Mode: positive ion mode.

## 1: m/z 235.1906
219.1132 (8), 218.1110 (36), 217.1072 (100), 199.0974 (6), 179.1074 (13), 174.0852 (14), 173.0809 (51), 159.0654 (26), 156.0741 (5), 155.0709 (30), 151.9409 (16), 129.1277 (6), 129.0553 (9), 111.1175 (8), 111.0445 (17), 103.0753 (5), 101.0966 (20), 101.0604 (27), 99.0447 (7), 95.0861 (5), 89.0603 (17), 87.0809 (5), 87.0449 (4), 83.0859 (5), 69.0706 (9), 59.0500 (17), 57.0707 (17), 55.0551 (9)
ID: Not annotated. The spectrum may be mixed. Retention time: 2864 s. CE 30.

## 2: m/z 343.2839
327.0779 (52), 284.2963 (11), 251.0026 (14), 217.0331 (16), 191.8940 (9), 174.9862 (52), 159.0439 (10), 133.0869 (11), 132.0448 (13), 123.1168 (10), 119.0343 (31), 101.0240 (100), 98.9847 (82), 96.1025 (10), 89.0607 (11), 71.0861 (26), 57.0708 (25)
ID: Unknown. Retention time: 2865 s. CE 30.

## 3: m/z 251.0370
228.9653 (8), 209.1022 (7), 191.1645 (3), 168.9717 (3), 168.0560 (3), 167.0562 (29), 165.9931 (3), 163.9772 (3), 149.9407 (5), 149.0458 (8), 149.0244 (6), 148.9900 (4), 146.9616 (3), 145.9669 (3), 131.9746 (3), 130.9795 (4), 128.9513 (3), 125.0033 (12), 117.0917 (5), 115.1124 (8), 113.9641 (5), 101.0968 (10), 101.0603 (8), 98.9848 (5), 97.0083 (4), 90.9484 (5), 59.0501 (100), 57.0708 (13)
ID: Not annotated. The spectrum may be mixed. Retention time: 2882 s. CE 30.

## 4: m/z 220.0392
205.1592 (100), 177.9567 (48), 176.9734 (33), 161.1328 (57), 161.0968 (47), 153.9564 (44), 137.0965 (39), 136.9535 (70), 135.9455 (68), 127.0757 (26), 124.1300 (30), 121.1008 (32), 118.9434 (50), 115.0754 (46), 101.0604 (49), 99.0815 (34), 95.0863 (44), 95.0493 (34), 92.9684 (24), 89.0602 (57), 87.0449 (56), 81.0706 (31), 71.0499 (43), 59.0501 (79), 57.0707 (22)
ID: Unassigned. Retention time: 2884 s. CE 30.

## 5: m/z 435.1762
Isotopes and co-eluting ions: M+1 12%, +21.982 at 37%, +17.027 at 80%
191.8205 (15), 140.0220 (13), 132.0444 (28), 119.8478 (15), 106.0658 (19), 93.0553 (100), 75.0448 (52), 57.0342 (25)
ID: Ion formula probably C21H27N2O8+. Estimated probability 0.63. Retention time: 2890 s. CE 30.
Possible structures for C21H26N2O8 [M+H]+ (probability): 0.18 O=C(Nc1ccc(Cc2ccc(NC(=O)OCC(O)CO)cc2)cc1)OCC(O)CO (in silico) | 0.82 something else
Peak assignments: 140.0220 C5H4N2O3+• | 132.0444 C8H6NO+ | 106.0658 C7H8N+ | 93.0553 C3H9O3+ | 75.0448 C3H7O2+ | 57.0342 C3H5O+

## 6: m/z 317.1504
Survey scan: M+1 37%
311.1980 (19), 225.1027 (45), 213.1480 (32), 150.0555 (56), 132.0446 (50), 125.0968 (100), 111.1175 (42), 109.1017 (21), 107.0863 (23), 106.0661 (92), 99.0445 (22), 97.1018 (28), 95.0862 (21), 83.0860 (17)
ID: Unassigned. Retention time: 2896 s. CE 30.

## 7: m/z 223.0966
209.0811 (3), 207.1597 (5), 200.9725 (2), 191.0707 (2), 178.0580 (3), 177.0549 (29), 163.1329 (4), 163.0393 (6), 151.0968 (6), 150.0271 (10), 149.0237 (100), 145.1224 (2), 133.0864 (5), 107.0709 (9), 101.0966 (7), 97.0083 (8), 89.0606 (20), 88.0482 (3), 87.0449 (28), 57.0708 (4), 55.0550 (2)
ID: Likely Diethyl phthalate, CCOC(=O)c1ccccc1C(=O)OCC (C12H14O4, [M+H]+). Likely class: Benzene and substituted derivatives. Estimated probability 0.85. Retention time: 2897 s. CE 30.
Possible structures for C12H14O4 [M+H]+ (probability): 0.85 Diethyl phthalate, CCOC(=O)c1ccccc1C(=O)OCC | 0.15 something else
Peak assignments: 177.0549 C10H9O3+ (loss of C2H6O) | 163.0393 C9H7O3+ (loss of C3H8O) | 149.0237 C8H5O3+ (loss of C4H10O) | 107.0709 C4H11O3+ | 89.0606 C4H9O2+ | 87.0449 C4H7O2+ | 57.0708 C4H9+

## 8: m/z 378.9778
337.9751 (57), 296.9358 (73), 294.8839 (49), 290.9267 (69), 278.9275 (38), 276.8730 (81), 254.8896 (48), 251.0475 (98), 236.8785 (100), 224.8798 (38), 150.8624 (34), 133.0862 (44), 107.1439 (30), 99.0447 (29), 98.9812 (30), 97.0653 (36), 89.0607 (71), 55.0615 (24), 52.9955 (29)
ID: Not annotated. The spectrum may be mixed. Retention time: 2901 s. CE 30.

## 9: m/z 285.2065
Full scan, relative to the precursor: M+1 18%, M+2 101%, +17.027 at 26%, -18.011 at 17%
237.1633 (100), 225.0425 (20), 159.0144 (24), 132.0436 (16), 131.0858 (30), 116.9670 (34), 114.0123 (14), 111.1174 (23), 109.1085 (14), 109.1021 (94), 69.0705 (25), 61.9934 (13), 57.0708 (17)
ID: No confident match or formula. Retention time: 2903 s. CE 30.

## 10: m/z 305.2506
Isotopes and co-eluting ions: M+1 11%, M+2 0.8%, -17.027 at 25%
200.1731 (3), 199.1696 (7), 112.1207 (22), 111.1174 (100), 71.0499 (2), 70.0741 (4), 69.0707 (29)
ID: Tentatively 2,2,4-Trimethyl-1,3-pentadienol diisobutyrate, CC(C)C(=O)OCC(C)(C)C(OC(=O)C(C)C)C(C)C (C16H30O4, [M+NH4]+). The selected precursor is its M+1 isotope peak. Estimated probability 0.61. Retention time: 2910 s. CE 30.

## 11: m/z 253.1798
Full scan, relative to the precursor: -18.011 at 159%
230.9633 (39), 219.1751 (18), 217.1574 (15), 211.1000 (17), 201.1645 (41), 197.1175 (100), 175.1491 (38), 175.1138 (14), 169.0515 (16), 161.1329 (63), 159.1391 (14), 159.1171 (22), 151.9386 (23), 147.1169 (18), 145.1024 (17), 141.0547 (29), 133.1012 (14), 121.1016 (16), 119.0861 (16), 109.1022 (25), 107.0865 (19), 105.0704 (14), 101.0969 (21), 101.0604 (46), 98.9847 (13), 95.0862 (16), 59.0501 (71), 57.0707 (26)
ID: C15H25O3+; most likely C15H24O3 as [M+H]+. No structure assigned. Estimated probability 0.89. Retention time: 2913 s. CE 30.
Peak assignments: 197.1175 C11H17O3+ (loss of C4H8) | 175.1491 C13H19+ (loss of C2H6O3) | 161.1329 C12H17+ (loss of C3H8O3) | 159.1391 C9H19O2+ (loss of C6H6O) | 159.1171 C12H15+ (loss of C3H10O3) | 147.1169 C11H15+ | 141.0547 C7H9O3+ | 133.1012 C10H13+ | 121.1016 C9H13+ | 119.0861 C9H11+ | 109.1022 C8H13+ | 107.0865 C8H11+ | 105.0704 C8H9+ | 101.0969 C6H13O+ | 101.0604 C5H9O2+ | 95.0862 C7H11+ | 59.0501 C3H7O+ | 57.0707 C4H9+

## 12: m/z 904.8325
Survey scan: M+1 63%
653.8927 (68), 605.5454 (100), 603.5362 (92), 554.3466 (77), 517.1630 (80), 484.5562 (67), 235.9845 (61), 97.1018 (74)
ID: Ion formula probably C57H110NO6+. Much of the strong signal is not assigned to this ion. Retention time: 2918 s. CE 30.

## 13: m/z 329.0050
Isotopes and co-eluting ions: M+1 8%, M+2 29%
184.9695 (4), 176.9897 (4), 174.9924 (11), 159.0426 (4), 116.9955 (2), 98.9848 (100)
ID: Tentative formulas, best first: C6H11N4O8P2+ (score 0.09, explains 63%). Retention time: 2920 s. CE 30.

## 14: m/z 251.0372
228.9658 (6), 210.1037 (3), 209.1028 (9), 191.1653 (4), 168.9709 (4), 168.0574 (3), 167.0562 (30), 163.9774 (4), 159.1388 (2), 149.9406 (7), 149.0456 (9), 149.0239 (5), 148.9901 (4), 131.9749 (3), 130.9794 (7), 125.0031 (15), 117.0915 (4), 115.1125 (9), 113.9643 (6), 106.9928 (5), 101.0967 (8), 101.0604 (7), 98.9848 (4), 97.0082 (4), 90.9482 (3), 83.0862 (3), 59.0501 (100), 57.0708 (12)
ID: Not annotated. The spectrum may be mixed. Retention time: 2932 s. CE 30.

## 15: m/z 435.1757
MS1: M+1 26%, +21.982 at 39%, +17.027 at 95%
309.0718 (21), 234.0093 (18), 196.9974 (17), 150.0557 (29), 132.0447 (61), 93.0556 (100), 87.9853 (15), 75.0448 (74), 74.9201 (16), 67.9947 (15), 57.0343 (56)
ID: Ion formula probably C21H27N2O8+. Estimated probability 0.63. Retention time: 2944 s. CE 30.
Possible structures for C21H26N2O8 [M+H]+ (probability): 0.18 O=C(Nc1ccc(Cc2ccc(NC(=O)OCC(O)CO)cc2)cc1)OCC(O)CO (in silico) | 0.82 something else
Peak assignments: 309.0718 C13H13N2O7+ | 150.0557 C8H8NO2+ | 132.0447 C8H6NO+ | 93.0556 C3H9O3+ | 75.0448 C3H7O2+ | 57.0343 C3H5O+

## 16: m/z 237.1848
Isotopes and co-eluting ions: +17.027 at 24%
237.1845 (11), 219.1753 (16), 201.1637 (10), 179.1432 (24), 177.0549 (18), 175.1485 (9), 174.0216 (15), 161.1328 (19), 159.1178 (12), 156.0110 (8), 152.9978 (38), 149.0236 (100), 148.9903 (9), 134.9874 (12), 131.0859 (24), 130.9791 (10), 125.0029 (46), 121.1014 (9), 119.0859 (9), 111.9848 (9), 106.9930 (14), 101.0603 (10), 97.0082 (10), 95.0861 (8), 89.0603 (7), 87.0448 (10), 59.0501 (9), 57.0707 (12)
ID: C15H25O2+; most likely C15H24O2 as [M+H]+. No structure assigned. Much of the strong signal is not assigned to this ion. Retention time: 2947 s. CE 30.

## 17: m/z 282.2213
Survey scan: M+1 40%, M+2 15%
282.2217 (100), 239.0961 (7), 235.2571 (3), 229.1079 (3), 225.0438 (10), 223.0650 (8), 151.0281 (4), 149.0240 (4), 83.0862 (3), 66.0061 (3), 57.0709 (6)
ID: Likely siloxane background ion. A better scan would help confirm this. Estimated probability 0.93. Retention time: 2948 s. CE 30.

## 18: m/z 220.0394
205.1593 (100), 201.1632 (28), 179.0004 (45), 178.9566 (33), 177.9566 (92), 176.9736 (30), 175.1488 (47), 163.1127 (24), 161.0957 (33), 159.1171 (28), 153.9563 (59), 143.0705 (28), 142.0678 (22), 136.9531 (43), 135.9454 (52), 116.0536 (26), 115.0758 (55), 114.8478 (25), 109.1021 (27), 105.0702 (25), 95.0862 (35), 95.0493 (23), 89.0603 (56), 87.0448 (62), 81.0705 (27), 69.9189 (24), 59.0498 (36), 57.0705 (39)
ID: No annotation. Retention time: 2962 s. CE 30.

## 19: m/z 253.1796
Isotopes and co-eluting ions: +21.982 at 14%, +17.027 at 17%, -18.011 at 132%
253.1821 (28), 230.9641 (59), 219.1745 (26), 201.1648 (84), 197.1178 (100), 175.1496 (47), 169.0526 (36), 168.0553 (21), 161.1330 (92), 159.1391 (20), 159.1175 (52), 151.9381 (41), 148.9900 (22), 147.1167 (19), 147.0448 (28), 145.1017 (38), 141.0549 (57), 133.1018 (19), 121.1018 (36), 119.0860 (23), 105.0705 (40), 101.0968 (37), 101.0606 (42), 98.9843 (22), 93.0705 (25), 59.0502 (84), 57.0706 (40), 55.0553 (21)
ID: C15H25O3+; most likely C15H24O3 as [M+H]+. No structure assigned. Estimated probability 0.89. Retention time: 2969 s. CE 30.
Peak assignments: 253.1821 precursor | 197.1178 C11H17O3+ (loss of C4H8) | 175.1496 C13H19+ (loss of C2H6O3) | 161.1330 C12H17+ (loss of C3H8O3) | 159.1391 C9H19O2+ (loss of C6H6O) | 159.1175 C12H15+ (loss of C3H10O3) | 147.1167 C11H15+ | 141.0549 C7H9O3+ | 133.1018 C10H13+ | 121.1018 C9H13+ | 119.0860 C9H11+ | 105.0705 C8H9+ | 101.0968 C6H13O+ | 101.0606 C5H9O2+ | 93.0705 C7H9+ | 59.0502 C3H7O+ | 57.0706 C4H9+ | 55.0553 C4H7+

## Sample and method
Species named by the depositors: Reticulitermes speratus
MS platform: Q Exactive
Sample metadata: isolate: QF_MT552; organism: Reticulitermes speratus; tissue: Queen food
Repository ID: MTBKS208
